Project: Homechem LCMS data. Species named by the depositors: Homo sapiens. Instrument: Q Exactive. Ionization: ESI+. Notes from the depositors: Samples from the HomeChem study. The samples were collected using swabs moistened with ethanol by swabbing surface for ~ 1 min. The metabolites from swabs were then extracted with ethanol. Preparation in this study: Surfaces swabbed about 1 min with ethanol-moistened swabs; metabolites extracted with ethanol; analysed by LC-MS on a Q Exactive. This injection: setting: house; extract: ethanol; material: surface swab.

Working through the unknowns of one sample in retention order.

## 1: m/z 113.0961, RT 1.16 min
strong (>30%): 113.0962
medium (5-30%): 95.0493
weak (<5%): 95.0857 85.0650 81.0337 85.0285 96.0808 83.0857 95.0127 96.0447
Likely formula C7H12O ([M+H]+, ion C7H13O+).

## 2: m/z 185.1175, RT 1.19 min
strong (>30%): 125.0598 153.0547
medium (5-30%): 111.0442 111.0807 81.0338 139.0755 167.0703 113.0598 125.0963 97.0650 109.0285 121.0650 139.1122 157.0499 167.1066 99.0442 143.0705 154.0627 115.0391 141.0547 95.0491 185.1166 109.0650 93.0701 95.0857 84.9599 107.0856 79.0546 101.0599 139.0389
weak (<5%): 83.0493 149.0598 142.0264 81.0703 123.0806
Likely formula C10H16O3 ([M+H]+, ion C10H17O3+). Confidence 0.84.
Assigned peaks: 185.1166 = C10H17O3+ (precursor); 167.1066 = C10H15O2+ (H2O lost); 143.0705 = C7H11O3+ (C3H6 lost); 141.0547 = C7H9O3+ (C3H8 lost); 139.1122 = C9H15O+ (CH2O2 lost); 139.0755 = C8H11O2+ (C2H6O lost); 125.0963 = C8H13O+ (C2H4O2 lost); 125.0598 = C7H9O2+ (C3H8O lost); 123.0806 = C8H11O+ (C2H6O2 lost); 121.0650 = C8H9O+ (C2H8O2 lost); 115.0391 = C5H7O3+ (C5H10 lost); 113.0598 = C6H9O2+ (C4H8O lost); 111.0807 = C7H11O+ (C3H6O2 lost); 111.0442 = C6H7O2+ (C4H10O lost); 109.0650 = C7H9O+ (C3H8O2 lost); 107.0856 = C8H11+ (C2H6O3 lost); 101.0599 = C5H9O2+ (C5H8O lost); 99.0442 = C5H7O2+ (C5H10O lost); 97.0650 = C6H9O+ (C4H8O2 lost); 95.0857 = C7H11+ (C3H6O3 lost); 95.0491 = C6H7O+ (C4H10O2 lost); 93.0701 = C7H9+ (C3H8O3 lost); 83.0493 = C5H7O+; 81.0703 = C6H9+; 81.0338 = C5H5O+; 79.0546 = C6H7+

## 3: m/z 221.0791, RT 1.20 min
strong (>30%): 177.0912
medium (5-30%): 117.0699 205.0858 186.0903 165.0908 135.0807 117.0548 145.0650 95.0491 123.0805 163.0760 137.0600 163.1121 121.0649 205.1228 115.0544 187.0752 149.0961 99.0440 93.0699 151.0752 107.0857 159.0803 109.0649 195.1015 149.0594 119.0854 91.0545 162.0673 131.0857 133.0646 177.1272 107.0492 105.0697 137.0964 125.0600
Likely formula C10H14O4 ([M+Na]+, ion C10H14NaO4+). This scan alone may not settle the call. Confidence 0.71.
Assigned peaks: 163.0760 = C10H11O2+ (H3NaO2 lost); 151.0752 = C9H11O2+ (CH3NaO2 lost); 149.0594 = C9H9O2+ (CH5NaO2 lost); 145.0650 = C10H9O+ (H5NaO3 lost); 137.0964 = C9H13O+ (CHNaO3 lost); 137.0600 = C8H9O2+ (C2H5NaO2 lost); 135.0807 = C9H11O+ (CH3NaO3 lost); 133.0646 = C9H9O+ (CH5NaO3 lost); 125.0600 = C7H9O2+ (C3H5NaO2 lost); 123.0805 = C8H11O+ (C2H3NaO3 lost); 121.0649 = C8H9O+; 119.0854 = C9H11+; 117.0699 = C9H9+; 117.0548 = C5H9O3+; 115.0544 = C9H7+; 109.0649 = C7H9O+; 107.0857 = C8H11+; 107.0492 = C7H7O+; 105.0697 = C8H9+; 99.0440 = C5H7O2+; 95.0491 = C6H7O+; 93.0699 = C7H9+; 91.0545 = C7H7+

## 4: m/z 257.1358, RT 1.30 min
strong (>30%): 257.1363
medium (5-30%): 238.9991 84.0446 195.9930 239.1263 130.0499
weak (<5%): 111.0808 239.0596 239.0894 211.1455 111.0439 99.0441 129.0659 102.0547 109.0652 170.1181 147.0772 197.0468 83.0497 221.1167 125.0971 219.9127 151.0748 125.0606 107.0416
Best ion formula, uncertain: C11H22NaO5+. This scan alone may not settle the call.

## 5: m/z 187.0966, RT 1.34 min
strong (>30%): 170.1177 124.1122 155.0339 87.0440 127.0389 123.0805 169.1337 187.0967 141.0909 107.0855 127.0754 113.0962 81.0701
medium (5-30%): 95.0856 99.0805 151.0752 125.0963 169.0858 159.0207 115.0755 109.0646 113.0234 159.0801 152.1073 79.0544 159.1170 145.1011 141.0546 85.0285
Likely formula C9H14O4 ([M+H]+, ion C9H15O4+). Confidence 0.83.
Assigned peaks: 187.0967 = C9H15O4+ (precursor); 169.0858 = C9H13O3+ (H2O lost); 151.0752 = C9H11O2+ (2 H2O lost); 141.0909 = C8H13O2+ (CH2O2 lost); 141.0546 = C7H9O3+ (C2H6O lost); 127.0754 = C7H11O2+ (C2H4O2 lost); 127.0389 = C6H7O3+ (C3H8O lost); 125.0963 = C8H13O+ (CH2O3 lost); 123.0805 = C8H11O+ (CH2O2 + H2O lost); 115.0755 = C6H11O2+ (C3H4O2 lost); 113.0962 = C7H13O+ (C2H2O3 lost); 113.0234 = C5H5O3+ (C4H10O lost); 109.0646 = C7H9O+ (C2H6O3 lost); 107.0855 = C8H11+ (CH4O4 lost); 99.0805 = C6H11O+ (C3H4O3 lost); 95.0856 = C7H11+ (C2H4O4 lost); 87.0440 = C4H7O2+; 85.0285 = C4H5O2+; 81.0701 = C6H9+; 79.0544 = C6H7+

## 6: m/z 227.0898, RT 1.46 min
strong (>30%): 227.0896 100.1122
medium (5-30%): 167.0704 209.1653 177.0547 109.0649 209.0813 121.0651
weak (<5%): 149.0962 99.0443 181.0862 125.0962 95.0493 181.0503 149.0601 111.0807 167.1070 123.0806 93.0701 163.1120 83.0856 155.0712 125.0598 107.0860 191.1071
Best ion formula, uncertain: C9H16NaO5+. This ion alone may not settle the call.

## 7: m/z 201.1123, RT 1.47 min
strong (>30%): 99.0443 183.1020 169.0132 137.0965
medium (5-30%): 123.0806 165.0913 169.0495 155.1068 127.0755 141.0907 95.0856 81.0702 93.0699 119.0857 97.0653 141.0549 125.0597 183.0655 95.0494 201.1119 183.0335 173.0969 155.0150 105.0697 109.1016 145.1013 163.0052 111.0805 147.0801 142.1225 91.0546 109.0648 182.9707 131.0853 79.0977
Likely formula C10H16O4 ([M+H]+, ion C10H17O4+). Confidence 0.88.
Ranked candidates for C10H16O4 [M+H]+: 6,9-dioxo-decanoic acid, CC(=O)CCC(=O)CCCCC(=O)O (0.31); none of these (0.69)
Assigned peaks: 201.1119 = C10H17O4+ (precursor); 183.1020 = C10H15O3+ (H2O lost); 165.0913 = C10H13O2+ (2 H2O lost); 155.1068 = C9H15O2+ (CH2O2 lost); 147.0801 = C10H11O+ (3 H2O lost); 141.0907 = C8H13O2+ (C2H4O2 lost); 141.0549 = C7H9O3+ (C3H8O lost); 137.0965 = C9H13O+ (CH2O2 + H2O lost); 127.0755 = C7H11O2+ (C3H6O2 lost); 125.0597 = C7H9O2+ (C3H8O2 lost); 123.0806 = C8H11O+ (C2H6O3 lost); 119.0857 = C9H11+ (CH6O4 lost); 111.0805 = C7H11O+ (C3H6O3 lost); 109.1016 = C8H13+ (C2H4O4 lost); 109.0648 = C7H9O+ (C3H8O3 lost); 105.0697 = C8H9+ (C2H8O4 lost); 99.0443 = C5H7O2+; 97.0653 = C6H9O+; 95.0856 = C7H11+; 95.0494 = C6H7O+; 93.0699 = C7H9+; 91.0546 = C7H7+; 81.0702 = C6H9+

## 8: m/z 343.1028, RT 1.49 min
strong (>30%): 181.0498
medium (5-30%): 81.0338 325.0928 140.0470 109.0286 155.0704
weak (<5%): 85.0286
Tentatively COc1cc(C(=O)OCC2OC(O)C(O)C(O)C2O)cc(OC)c1O or a related isomer (C15H20O10, [M+H-H2O]+). Confidence 0.59.
Ranked candidates for C15H20O10 [M+H-H2O]+: COc1cc(C(=O)OCC2OC(O)C(O)C(O)C2O)cc(OC)c1O (0.59); Benzoic acid + 1O, 2MeO, O-Hex, COc1cc(C(=O)OC2OC(CO)C(O)C(O)C2O)cc(OC)c1O (0.05); none of these (0.36)
Assigned peaks: 325.0928 = C15H17O8+ (H2O lost); 181.0498 = C9H9O4+; 155.0704 = C8H11O3+; 109.0286 = C6H5O2+; 85.0286 = C4H5O2+; 81.0338 = C5H5O+

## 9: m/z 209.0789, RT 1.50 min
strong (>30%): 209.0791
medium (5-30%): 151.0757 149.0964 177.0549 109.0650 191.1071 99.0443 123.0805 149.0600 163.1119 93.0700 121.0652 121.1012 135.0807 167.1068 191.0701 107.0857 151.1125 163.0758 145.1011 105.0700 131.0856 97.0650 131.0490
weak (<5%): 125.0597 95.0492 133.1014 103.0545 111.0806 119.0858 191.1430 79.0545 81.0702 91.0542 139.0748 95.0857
Fragments with one fitting formula: 125.0597 C7H9O2+, 123.0805 C8H11O+, 121.1012 C9H13+, 111.0806 C7H11O+, 109.0650 C7H9O+, 107.0857 C8H11+, 99.0443 C5H7O2+, 97.0650 C6H9O+, 95.0857 C7H11+, 95.0492 C6H7O+, 93.0700 C7H9+, 91.0542 C7H7+, 81.0702 C6H9+, 79.0545 C6H7+.

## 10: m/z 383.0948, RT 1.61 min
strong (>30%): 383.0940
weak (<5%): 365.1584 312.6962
Best ion formula, uncertain: C15H20NaO10+. This scan alone may not settle the call.

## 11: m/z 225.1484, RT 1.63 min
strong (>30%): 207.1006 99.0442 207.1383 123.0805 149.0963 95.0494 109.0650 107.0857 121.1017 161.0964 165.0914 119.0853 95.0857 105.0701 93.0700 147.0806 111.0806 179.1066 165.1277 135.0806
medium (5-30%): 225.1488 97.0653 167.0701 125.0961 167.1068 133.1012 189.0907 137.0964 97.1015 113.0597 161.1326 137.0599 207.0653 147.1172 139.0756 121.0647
Likely formula C13H20O3 ([M+H]+, ion C13H21O3+). Confidence 0.74.
Assigned peaks: 225.1488 = C13H21O3+ (precursor); 207.1383 = C13H19O2+ (H2O lost); 179.1066 = C11H15O2+ (C2H6O lost); 167.1068 = C10H15O2+ (C3H6O lost); 167.0701 = C9H11O3+ (C4H10 lost); 165.1277 = C11H17O+ (C2H4O2 lost); 165.0914 = C10H13O2+ (C3H8O lost); 161.1326 = C12H17+ (CH2O2 + H2O lost); 161.0964 = C11H13O+ (C2H8O2 lost); 149.0963 = C10H13O+ (C3H8O2 lost); 147.1172 = C11H15+ (C2H6O3 lost); 147.0806 = C10H11O+ (C3H10O2 lost); 139.0756 = C8H11O2+ (C5H10O lost); 137.0964 = C9H13O+ (C4H8O2 lost); 137.0599 = C8H9O2+ (C5H12O lost); 135.0806 = C9H11O+ (C4H10O2 lost); 133.1012 = C10H13+ (C3H8O3 lost); 125.0961 = C8H13O+; 123.0805 = C8H11O+; 121.1017 = C9H13+; 121.0647 = C8H9O+; 119.0853 = C9H11+; 113.0597 = C6H9O2+; 111.0806 = C7H11O+; 109.0650 = C7H9O+; 107.0857 = C8H11+; 105.0701 = C8H9+; 99.0442 = C5H7O2+; 97.1015 = C7H13+; 97.0653 = C6H9O+; 95.0857 = C7H11+; 95.0494 = C6H7O+; 93.0700 = C7H9+

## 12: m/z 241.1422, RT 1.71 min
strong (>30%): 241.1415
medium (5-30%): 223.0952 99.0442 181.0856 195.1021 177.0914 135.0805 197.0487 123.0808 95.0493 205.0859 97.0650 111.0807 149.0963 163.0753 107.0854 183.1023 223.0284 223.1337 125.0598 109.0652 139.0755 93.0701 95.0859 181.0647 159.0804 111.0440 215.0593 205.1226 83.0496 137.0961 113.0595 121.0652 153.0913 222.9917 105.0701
Fragments with one fitting formula: 149.0963 C10H13O+, 135.0805 C9H11O+, 125.0598 C7H9O2+, 123.0808 C8H11O+, 121.0652 C8H9O+, 111.0807 C7H11O+, 109.0652 C7H9O+, 107.0854 C8H11+, 105.0701 C8H9+, 99.0442 C5H7O2+, 97.0650 C6H9O+, 95.0859 C7H11+, 95.0493 C6H7O+, 93.0701 C7H9+, 83.0496 C5H7O+.

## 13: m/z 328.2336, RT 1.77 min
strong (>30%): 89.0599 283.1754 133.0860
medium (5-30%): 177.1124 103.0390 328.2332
[M+NH4]+ of C14H30O7; best candidate, uncertain: CCOCCOCCOCCOCCOCCOCCO. Confidence 0.63.
Ranked candidates for C14H30O7 [M+NH4]+: CCOCCOCCOCCOCCOCCOCCO (0.63); none of these (0.37)
Assigned peaks: 328.2332 = C14H34NO7+ (precursor); 283.1754 = C12H27O7+ (C2H7N lost); 177.1124 = C8H17O4+; 133.0860 = C6H13O3+; 103.0390 = C4H7O3+; 89.0599 = C4H9O2+

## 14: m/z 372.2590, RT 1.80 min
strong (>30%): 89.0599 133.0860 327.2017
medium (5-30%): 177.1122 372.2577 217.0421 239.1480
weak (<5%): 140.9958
Likely formula C16H34O8 ([M+NH4]+, ion C16H38NO8+). Likely class: Organooxygen compounds. Confidence 0.87.
Ranked candidates for C16H34O8 [M+NH4]+: CCOCCOCCOCCOCCOCCOCCOCCO (0.30); CCC(O)COCCOCCOCCOCCOCCOCCO (0.05); none of these (0.65)
Assigned peaks: 372.2577 = C16H38NO8+ (precursor); 327.2017 = C14H31O8+ (C2H7N lost); 177.1122 = C8H17O4+; 133.0860 = C6H13O3+; 89.0599 = C4H9O2+

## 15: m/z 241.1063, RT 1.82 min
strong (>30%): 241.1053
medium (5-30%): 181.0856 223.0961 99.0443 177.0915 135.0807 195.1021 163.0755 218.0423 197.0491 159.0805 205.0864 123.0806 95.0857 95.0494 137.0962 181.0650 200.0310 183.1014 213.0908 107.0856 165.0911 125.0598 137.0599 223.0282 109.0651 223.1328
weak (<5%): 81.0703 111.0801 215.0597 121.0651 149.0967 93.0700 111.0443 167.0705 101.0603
Mass differences fit H2O to 223.0961, C2H4O2 to 181.0856. Fragments with one fitting formula: 149.0967 C10H13O+, 137.0962 C9H13O+, 135.0807 C9H11O+, 125.0598 C7H9O2+, 123.0806 C8H11O+, 121.0651 C8H9O+, 111.0443 C6H7O2+, 109.0651 C7H9O+, 107.0856 C8H11+, 101.0603 C5H9O2+, 99.0443 C5H7O2+, 95.0857 C7H11+, 95.0494 C6H7O+, 93.0700 C7H9+, 81.0703 C6H9+.

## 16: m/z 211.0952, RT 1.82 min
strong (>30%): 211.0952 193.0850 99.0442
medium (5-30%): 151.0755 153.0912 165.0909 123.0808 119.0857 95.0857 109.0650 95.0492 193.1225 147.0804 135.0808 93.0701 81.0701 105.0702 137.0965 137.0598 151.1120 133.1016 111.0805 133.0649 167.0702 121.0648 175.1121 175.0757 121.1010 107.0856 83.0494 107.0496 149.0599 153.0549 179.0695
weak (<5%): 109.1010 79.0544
Likely formula C9H16O4 ([M+Na]+, ion C9H16NaO4+). Confidence 0.74.
Ranked candidates for C9H16O4 [M+Na]+: Azelaic acid, O=C(O)CCCCCCCC(=O)O (0.30); Eucommiol, OCCC1C(CO)=C(CO)CC1O (0.05); none of these (0.65)
Assigned peaks: 211.0952 = C9H16NaO4+ (precursor); 153.0912 = C9H13O2+ (H3NaO2 lost); 151.0755 = C9H11O2+ (H5NaO2 lost); 137.0965 = C9H13O+ (H3NaO3 lost); 137.0598 = C8H9O2+ (CH7NaO2 lost); 135.0808 = C9H11O+ (H5NaO3 lost); 133.0649 = C9H9O+ (H7NaO3 lost); 123.0808 = C8H11O+ (CH5NaO3 lost); 121.0648 = C8H9O+ (CH7NaO3 lost); 119.0857 = C9H11+ (H5NaO4 lost); 111.0805 = C7H11O+; 109.1010 = C8H13+; 109.0650 = C7H9O+; 107.0856 = C8H11+; 107.0496 = C7H7O+; 105.0702 = C8H9+; 99.0442 = C5H7O2+; 95.0857 = C7H11+; 95.0492 = C6H7O+; 93.0701 = C7H9+; 83.0494 = C5H7O+; 81.0701 = C6H9+; 79.0544 = C6H7+
